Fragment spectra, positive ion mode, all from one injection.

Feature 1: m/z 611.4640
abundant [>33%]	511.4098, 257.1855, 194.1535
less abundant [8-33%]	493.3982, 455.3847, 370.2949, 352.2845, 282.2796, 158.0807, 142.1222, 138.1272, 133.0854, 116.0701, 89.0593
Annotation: Candidate ion formulas, none certain: C34H63N2O7+ 0.51. Assuming C34H63N2O7+: main product ions: 511.4098 C29H55N2O5+, 455.3847 C26H51N2O4+, 370.2949 C21H40NO4+, 352.2845 C21H38NO3+, 282.2796 C18H36NO+, 257.1855 C13H25N2O3+, 194.1535 C12H20NO+, 158.0807 C7H12NO3+, 142.1222 C8H16NO+, 138.1272 C9H16N+, 116.0701 C5H10NO2+. Retention 11.6 min.

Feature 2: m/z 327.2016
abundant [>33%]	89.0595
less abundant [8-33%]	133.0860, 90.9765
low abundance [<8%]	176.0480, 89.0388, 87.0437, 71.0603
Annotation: [M+H]+ of C14H30O8, probably heptaethylene glycol, OCCOCCOCCOCCOCCOCCOCCO. Estimated probability 0.77. Retention 11.7 min.
Possible structures for C14H30O8 [M+H]+ (probability): heptaethylene glycol, OCCOCCOCCOCCOCCOCCOCCO 0.77 | other 0.23
Annotated peaks: 87.0437: C4H7O2+ | 89.0388: C7H5+ | 89.0595: C4H9O2+ (*CCOCCO) | 133.0860: C6H13O3+ (*CCOCCOCCO)

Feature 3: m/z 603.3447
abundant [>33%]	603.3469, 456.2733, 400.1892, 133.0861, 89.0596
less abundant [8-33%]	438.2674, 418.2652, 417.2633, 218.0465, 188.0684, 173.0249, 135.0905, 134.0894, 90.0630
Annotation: C31H52N2NaO6S+; most likely C31H52N2O6S as [M+Na]+. No structure assigned. Another ion of the same compound would help confirm this. Estimated probability 0.79. Retention 11.0 min.
Annotated peaks: 173.0249: C5H10NaO3S+ | 188.0684: C9H11NNaO2+ | 218.0465: C6H13NNaO4S+ | 438.2674: C24H40NO4S+ (loss of C7H12NNaO2) | 456.2733: C25H39NNaO5+ (loss of C6H13NOS) | 603.3469: C31H52N2NaO6S+ precursor

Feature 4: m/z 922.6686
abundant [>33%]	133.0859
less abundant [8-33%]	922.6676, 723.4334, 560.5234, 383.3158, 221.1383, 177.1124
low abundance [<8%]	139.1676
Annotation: Best ion formula, uncertain: C45H96NO17+. Estimated probability 0.61. Retention 11.7 min.
Possible structures for C45H92O17 [M+NH4]+ (probability): CCCCCCCCCCCCCOCCOCCOCCOCCOCCOCCOCCOCCOCCOCCOCCOCCOCCOCCOCCOCCO 0.32 | other 0.68
Annotated peaks: 133.0859: C6H13O3+ | 177.1124: C8H17O4+ | 221.1383: C10H21O5+ | 383.3158: C23H43O4+ | 560.5234: C33H70NO5+ | 922.6676: C45H96NO17+ precursor

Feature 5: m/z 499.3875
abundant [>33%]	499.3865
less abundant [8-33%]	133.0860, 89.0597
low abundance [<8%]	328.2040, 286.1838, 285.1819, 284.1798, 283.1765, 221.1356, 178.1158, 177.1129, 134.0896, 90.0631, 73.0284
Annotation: Small ions: 133.0860 C6H13O3+, 89.0597 C4H9O2+, 73.0284 C3H5O2+. Retention 11.9 min.

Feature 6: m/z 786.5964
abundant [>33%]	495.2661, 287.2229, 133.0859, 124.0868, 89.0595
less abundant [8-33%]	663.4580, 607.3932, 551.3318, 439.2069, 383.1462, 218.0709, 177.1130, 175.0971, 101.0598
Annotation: Small ions: 133.0859 C6H13O3+, 124.0868 C6H10N3+, 101.0598 C5H9O2+, 89.0595 C4H9O2+. Retention 11.6 min.

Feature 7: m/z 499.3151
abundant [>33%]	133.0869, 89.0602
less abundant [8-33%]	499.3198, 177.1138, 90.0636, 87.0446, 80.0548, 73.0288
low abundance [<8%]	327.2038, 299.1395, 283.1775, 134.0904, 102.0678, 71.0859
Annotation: Small ions: 89.0602 C4H9O2+, 87.0446 C4H7O2+, 73.0288 C3H5O2+, 71.0859 C5H11+. Retention 11.2 min.

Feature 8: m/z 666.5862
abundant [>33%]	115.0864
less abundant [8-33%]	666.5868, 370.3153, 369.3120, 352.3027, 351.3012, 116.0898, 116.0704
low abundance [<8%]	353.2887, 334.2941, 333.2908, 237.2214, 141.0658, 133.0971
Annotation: C40H77N2O5+; most likely C40H76N2O5 as [M+H]+. No structure assigned. Class: Carboxylic acids and derivatives. The selected precursor is its M+1 isotope peak. Estimated probability 0.88. Retention 11.1 min.

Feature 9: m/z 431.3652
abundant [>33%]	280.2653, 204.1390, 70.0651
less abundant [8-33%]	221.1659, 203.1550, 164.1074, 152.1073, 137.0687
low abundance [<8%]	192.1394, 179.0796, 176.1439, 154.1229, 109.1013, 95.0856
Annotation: Best ion formula, uncertain: C27H47N2O2+. Another ion of the same compound would help confirm this. Estimated probability 0.67. Retention 10.9 min.
Annotated peaks: 70.0651: C4H8N+ | 152.1073: C9H14NO+ | 154.1229: C9H16NO+ | 164.1074: C10H14NO+ | 176.1439: C12H18N+ | 203.1550: C13H19N2+ | 204.1390: C13H18NO+ | 221.1659: C13H21N2O+

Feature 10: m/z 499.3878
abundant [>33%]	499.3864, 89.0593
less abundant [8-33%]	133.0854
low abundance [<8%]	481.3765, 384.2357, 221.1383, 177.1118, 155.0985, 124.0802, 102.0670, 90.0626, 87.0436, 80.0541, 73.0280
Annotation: Best ion formula, uncertain: C29H52N2NaO3+. Another ion of the same compound would help confirm this. Estimated probability 0.82. Retention 11.2 min.
Annotated peaks: 73.0280: C3H5O2+ | 87.0436: C4H7O2+ | 481.3765: C29H50N2NaO2+ (loss of H2O) | 499.3864: C29H52N2NaO3+ precursor

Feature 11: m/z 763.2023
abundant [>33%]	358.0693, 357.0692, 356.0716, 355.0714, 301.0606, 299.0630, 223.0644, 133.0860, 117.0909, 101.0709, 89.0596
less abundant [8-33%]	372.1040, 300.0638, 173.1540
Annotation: Small ions: 173.1540 C10H21O2+, 133.0860 C6H13O3+, 117.0909 C6H13O2+, 101.0709 C4H9N2O+, 89.0596 C4H9O2+. Retention 11.5 min.

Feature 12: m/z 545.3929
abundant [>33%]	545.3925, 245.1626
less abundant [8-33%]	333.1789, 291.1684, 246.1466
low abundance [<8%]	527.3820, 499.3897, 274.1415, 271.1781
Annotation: Best ion formula, uncertain: C30H54N2NaO5+. Class: Carboxylic acids and derivatives. Another ion of the same compound would help confirm this. Estimated probability 0.79. Retention 11.1 min.
Annotated peaks: 245.1626: C13H22N2NaO+ | 246.1466: C13H21NNaO2+ | 291.1684: C14H24N2NaO3+ | 333.1789: C16H26N2NaO4+ | 545.3925: C30H54N2NaO5+ precursor

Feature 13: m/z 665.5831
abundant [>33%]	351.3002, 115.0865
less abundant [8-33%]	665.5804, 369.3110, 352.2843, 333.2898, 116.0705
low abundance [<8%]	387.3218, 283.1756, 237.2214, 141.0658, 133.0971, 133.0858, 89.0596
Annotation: [M+H]+ of C40H76N2O5; a weak lead is CCCCCCCCCC=CCCCCCCCC(=O)OC(CCCCCCCC)CCCCCCC(=O)NC(CCCN)C(=O)O or something close to it. Class: Carboxylic acids and derivatives. Estimated probability 0.52. Retention 11.5 min.
Possible structures for C40H76N2O5 [M+H]+ (probability): CCCCCCCCCCCCCC(CC(=O)NC(CCCN)C(=O)O)OC(=O)CCCCCCCCCC1CC1CCCCCC 0.28 | CCCCCCCCCC=CCCCCCCCC(=O)OC(CCCCCCCC)CCCCCCC(=O)NC(CCCN)C(=O)O 0.15 | other 0.57
Annotated peaks: 115.0865: C5H11N2O+ | 116.0705: C5H10NO2+ | 333.2898: C21H37N2O+ | 351.3002: C21H39N2O2+ | 352.2843: C21H38NO3+ | 369.3110: C21H41N2O3+ | 665.5804: C40H77N2O5+ precursor

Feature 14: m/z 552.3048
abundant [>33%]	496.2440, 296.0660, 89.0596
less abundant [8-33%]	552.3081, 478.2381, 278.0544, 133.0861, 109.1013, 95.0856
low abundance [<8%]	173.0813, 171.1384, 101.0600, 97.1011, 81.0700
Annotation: Small ions: 171.1384 C10H19O2+, 133.0861 C6H13O3+, 109.1013 C8H13+, 101.0600 C5H9O2+, 97.1011 C7H13+, 95.0856 C7H11+, 89.0596 C4H9O2+, 81.0700 C6H9+. Retention 11.0 min.

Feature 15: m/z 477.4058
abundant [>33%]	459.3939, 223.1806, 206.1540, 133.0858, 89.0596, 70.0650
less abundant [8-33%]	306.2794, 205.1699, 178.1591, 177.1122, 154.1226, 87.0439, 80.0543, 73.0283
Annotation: Best ion formula, uncertain: C29H53N2O3+. Estimated probability 0.84. Retention 11.2 min.
Possible structures for C29H52N2O3 [M+H]+ (probability): Xestospongin b, CC1CN2CCCC3CCCCCCC4CCN5CCCC(O)(CCCCCCC1OC32)C5O4 0.14 | other 0.86
Annotated peaks: 70.0650: C4H8N+ | 73.0283: C3H5O2+ | 87.0439: C4H7O2+ | 154.1226: C9H16NO+ | 178.1591: C12H20N+ | 205.1699: C13H21N2+ | 206.1540: C13H20NO+ | 223.1806: C13H23N2O+ | 306.2794: C20H36NO+ (loss of C9H17NO2) | 459.3939: C29H51N2O2+ (loss of H2O)

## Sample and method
Organism or sample type: Burkholderia
Instrument: Orbitrap ID-X
Study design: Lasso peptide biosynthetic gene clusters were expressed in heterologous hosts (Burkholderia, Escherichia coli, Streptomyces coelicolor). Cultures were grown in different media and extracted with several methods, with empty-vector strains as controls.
Medium: M20
Extract: butanol
Method: Orbitrap ID-X LC-MS/MS
Title: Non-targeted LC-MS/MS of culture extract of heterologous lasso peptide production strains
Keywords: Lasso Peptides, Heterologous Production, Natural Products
